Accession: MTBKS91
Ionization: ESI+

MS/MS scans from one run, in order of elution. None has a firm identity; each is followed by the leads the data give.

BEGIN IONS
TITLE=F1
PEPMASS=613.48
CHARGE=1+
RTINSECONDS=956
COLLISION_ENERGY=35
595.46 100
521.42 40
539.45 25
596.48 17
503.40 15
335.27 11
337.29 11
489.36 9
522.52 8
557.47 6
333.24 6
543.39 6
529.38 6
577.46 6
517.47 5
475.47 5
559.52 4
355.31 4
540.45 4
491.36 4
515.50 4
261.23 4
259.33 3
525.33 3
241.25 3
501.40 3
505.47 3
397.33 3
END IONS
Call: Best ion formula, uncertain: C39H65O5+. The call may need more than this one scan.

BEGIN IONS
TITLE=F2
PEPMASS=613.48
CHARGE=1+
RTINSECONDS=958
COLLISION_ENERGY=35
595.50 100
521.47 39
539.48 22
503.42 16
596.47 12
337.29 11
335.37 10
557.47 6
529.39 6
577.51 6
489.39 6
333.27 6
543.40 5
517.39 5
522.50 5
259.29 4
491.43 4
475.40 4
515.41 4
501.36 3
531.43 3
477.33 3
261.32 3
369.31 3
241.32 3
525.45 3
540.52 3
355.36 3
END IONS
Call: Best ion formula, uncertain: C39H65O5+. The call may need more than this one scan.

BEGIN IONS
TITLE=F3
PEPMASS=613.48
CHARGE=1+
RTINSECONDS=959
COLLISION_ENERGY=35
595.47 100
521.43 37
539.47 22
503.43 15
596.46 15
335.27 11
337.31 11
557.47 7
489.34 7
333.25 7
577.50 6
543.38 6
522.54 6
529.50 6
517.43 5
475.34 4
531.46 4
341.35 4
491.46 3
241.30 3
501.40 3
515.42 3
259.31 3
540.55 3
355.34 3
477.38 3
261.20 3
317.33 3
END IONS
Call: Best ion formula, uncertain: C39H65O5+.

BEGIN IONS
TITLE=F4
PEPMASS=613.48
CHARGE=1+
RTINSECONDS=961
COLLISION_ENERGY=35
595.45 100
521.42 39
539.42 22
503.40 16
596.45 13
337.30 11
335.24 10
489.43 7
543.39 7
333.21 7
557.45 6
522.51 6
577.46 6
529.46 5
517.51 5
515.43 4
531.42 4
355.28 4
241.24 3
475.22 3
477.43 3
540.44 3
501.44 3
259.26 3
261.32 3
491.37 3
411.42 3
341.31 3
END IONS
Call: Best ion formula, uncertain: C39H65O5+. The call may need more than this one scan.

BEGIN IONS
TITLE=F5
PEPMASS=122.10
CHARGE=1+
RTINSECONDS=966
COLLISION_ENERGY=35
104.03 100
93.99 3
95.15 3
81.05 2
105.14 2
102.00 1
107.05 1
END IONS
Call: Best ion formula, uncertain: C8H12N+. The call may need more than this one scan.

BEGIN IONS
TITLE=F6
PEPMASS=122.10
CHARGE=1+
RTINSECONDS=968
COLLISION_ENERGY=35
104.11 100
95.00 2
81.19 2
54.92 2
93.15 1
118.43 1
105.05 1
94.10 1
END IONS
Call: Best ion formula, uncertain: C8H12N+. The call may need more than this one scan.

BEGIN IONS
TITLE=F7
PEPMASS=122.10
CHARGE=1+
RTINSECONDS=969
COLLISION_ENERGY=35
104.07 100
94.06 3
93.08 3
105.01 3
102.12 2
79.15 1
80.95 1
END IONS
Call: Best ion formula, uncertain: C8H12N+. The call may need more than this one scan.

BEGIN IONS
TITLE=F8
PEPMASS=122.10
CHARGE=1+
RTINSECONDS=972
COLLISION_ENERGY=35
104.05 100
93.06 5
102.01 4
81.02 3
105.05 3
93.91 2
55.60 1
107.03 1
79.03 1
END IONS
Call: Best ion formula, uncertain: C8H12N+. The call may need more than this one scan.

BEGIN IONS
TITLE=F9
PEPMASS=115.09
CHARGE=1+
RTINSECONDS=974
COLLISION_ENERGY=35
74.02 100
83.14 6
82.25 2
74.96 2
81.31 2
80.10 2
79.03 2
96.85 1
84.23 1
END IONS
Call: Best ion formula, uncertain: C5H11N2O+. The call may need more than this one scan.

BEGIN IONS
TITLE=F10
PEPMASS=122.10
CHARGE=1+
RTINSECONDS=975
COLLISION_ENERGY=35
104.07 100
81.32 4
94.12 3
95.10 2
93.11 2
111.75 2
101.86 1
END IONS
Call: Best ion formula, uncertain: C8H12N+. The call may need more than this one scan.

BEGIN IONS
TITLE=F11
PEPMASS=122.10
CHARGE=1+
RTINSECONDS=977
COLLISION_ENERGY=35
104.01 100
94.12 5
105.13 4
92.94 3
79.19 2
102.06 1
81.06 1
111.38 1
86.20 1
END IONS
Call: Best ion formula, uncertain: C8H12N+. The call may need more than this one scan.

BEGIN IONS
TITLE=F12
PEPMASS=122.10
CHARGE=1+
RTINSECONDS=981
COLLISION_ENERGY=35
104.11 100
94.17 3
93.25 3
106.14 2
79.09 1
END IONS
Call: Best ion formula, uncertain: C8H12N+. The call may need more than this one scan.

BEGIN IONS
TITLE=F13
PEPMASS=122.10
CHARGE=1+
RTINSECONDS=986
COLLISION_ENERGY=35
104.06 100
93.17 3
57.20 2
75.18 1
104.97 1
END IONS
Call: Best ion formula, uncertain: C8H12N+. The call may need more than this one scan.

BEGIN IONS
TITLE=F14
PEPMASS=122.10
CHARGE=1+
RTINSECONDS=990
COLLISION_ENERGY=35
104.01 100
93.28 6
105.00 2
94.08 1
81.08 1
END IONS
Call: Best ion formula, uncertain: C8H12N+. The call may need more than this one scan.

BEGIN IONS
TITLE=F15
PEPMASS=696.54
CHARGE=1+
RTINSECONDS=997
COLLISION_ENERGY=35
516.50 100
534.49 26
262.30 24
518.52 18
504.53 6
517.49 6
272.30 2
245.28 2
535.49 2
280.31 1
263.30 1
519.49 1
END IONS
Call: Tentatively the lipid HexCer 34:3;O2 (C40H73NO8, [M+H]+). The call may need more than this one scan.

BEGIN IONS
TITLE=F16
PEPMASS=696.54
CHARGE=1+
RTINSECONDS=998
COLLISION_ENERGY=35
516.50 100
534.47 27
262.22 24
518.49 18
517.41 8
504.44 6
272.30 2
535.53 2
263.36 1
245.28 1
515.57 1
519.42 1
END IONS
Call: Best ion formula, uncertain: C40H74NO8+. The call may need more than this one scan.

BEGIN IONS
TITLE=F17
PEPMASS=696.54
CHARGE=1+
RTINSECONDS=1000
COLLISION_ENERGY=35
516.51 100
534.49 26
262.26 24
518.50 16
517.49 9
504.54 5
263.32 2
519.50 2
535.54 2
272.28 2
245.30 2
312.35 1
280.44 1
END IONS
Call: Tentatively the lipid HexCer 34:3;O2 (C40H73NO8, [M+H]+). The call may need more than this one scan.

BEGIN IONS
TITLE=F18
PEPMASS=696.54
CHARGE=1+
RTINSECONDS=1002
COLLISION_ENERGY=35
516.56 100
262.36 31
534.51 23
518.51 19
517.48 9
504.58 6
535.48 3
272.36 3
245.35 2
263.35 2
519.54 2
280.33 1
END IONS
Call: Best ion formula, uncertain: C40H74NO8+. The call may need more than this one scan.

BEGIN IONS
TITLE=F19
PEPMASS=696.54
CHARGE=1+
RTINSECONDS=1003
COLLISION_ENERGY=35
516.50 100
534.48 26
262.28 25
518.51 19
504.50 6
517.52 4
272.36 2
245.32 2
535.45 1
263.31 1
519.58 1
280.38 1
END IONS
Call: Tentatively the lipid HexCer 34:3;O2 (C40H73NO8, [M+H]+). The call may need more than this one scan.
